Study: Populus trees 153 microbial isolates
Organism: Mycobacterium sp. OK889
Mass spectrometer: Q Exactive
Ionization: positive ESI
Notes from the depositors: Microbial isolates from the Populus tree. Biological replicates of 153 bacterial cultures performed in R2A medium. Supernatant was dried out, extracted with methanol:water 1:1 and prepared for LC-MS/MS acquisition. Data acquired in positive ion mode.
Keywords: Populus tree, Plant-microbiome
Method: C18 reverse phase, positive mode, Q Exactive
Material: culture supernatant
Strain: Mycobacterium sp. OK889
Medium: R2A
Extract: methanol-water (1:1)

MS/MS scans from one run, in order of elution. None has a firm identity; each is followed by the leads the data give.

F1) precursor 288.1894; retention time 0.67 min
185.1651 : 100 C10H21N2O+ (loss of C3H5NO3) | 112.0758 : 81 C6H10NO+ (loss of C7H16N2O3) | 242.1866 : 38 C12H24N3O2+ (loss of CH2O2) | 189.1236 : 32 C8H17N2O3+ (loss of C5H9NO) | 213.1600 : 26 C11H21N2O2+ (loss of C2H5NO2) | 175.1192 : 24 | 288.1914 : 23 C13H26N3O4+ (precursor) | 129.1024 : 18 | 271.1767 : 14 | 201.1235 : 12 C9H17N2O3+ (loss of C4H9NO) | 132.1021 : 12 C6H14NO2+ (loss of C7H12N2O2) | 144.1021 : 7 C7H14NO2+ (loss of C6H12N2O2) | 247.1292 : 7 | 120.0810 : 7
Call: Ion formula probably C13H26N3O4+.

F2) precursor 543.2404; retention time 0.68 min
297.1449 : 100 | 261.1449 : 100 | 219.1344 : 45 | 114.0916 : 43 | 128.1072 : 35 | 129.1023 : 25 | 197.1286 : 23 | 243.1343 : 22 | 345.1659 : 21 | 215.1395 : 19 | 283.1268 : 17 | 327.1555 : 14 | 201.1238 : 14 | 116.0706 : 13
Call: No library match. Formula: undetermined. Losses from the precursor: C12H20O10 to 219.1344. By mass alone: 128.1072 C7H14NO+, 116.0706 C5H10NO2+, 114.0916 C6H12NO+.

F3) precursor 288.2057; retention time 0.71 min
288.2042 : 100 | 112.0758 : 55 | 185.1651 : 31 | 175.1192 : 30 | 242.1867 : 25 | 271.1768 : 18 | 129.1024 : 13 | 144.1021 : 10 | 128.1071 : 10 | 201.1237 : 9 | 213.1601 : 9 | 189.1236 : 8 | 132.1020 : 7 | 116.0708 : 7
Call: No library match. Formula: undetermined. By mass alone: 128.1071 C7H14NO+, 112.0758 C6H10NO+.

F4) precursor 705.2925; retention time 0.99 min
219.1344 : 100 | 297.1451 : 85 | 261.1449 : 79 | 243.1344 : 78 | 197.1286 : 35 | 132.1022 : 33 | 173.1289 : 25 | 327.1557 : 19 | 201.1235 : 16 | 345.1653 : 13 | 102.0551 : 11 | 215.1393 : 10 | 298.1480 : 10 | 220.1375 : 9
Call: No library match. Formula: undetermined. By mass alone: 173.1289 C8H17N2O2+, 132.1022 C6H14NO2+, 102.0551 C4H8NO2+.

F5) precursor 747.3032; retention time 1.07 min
303.1554 : 100 C13H23N2O6+ | 339.1556 : 72 C16H23N2O6+ | 128.1072 : 54 C7H14NO+ | 261.1450 : 38 C11H21N2O5+ | 387.1767 : 19 C17H27N2O8+ | 148.0605 : 16 C5H10NO4+ | 369.1662 : 14 C17H25N2O7+ | 304.1589 : 9 | 257.1501 : 8 C12H21N2O4+ | 340.1595 : 6 | 285.1448 : 5 C13H21N2O5+ | 341.1713 : 4 | 405.1873 : 4 | 239.1398 : 3
Call: Ion formula probably C29H51N2O20+.

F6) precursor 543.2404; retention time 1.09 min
297.1450 : 100 C14H21N2O5+ | 219.1344 : 92 C9H19N2O4+ | 243.1344 : 65 C11H19N2O4+ | 261.1450 : 54 C11H21N2O5+ | 132.1021 : 39 C6H14NO2+ | 197.1288 : 33 C10H17N2O2+ | 129.1024 : 23 | 173.1288 : 22 C8H17N2O2+ | 201.1237 : 20 C9H17N2O3+ | 327.1556 : 14 | 102.0550 : 12 C4H8NO2+ | 215.1395 : 11 C10H19N2O3+ | 345.1666 : 10 C15H25N2O7+ (loss of C6H14O7) | 225.1237 : 9 C11H17N2O3+
Call: Ion formula probably C21H39N2O14+.

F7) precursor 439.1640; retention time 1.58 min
166.0535 : 100 C5H12NO3S+ | 246.1240 : 60 C13H16N3O2+ (loss of C6H11NO4S) | 274.1188 : 30 C14H16N3O3+ (loss of C5H11NO3S) | 337.1874 : 30 C16H25N4O4+ (loss of C3H2O2S) | 187.0868 : 24 C11H11N2O+ | 266.1139 : 20 C12H16N3O4+ (loss of C7H11NO2S) | 132.0809 : 18 C9H10N+ | 169.1338 : 13 C9H17N2O+ | 115.0503 : 13 C4H7N2O2+ | 129.1023 : 12 | 136.0759 : 11 | 110.0715 : 11 C5H8N3+ | 149.0269 : 9 C5H9O3S+ | 352.1335 : 9 C16H22N3O4S+ (loss of C3H5NO2)
Call: C19H27N4O6S+; most likely C19H26N4O6S as [M+H]+. No structure assigned.
Chance of each structure for C19H26N4O6S [M+H]+: 0.17 CS(=O)CCC(NC(=O)C(Cc1c[nH]c2ccccc12)NC(=O)C(N)CO)C(=O)O (in silico); 0.83 something else

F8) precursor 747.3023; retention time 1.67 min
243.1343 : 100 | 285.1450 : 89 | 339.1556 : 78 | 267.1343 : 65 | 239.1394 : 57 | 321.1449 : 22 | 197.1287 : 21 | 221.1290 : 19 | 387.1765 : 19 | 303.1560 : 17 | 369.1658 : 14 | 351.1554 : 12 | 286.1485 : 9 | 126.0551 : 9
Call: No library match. Formula candidates: C29H51N2O20+ (94% of fragment height); C42H43N4O9+ (100% of fragment height). By mass alone: 126.0551 C6H8NO2+.
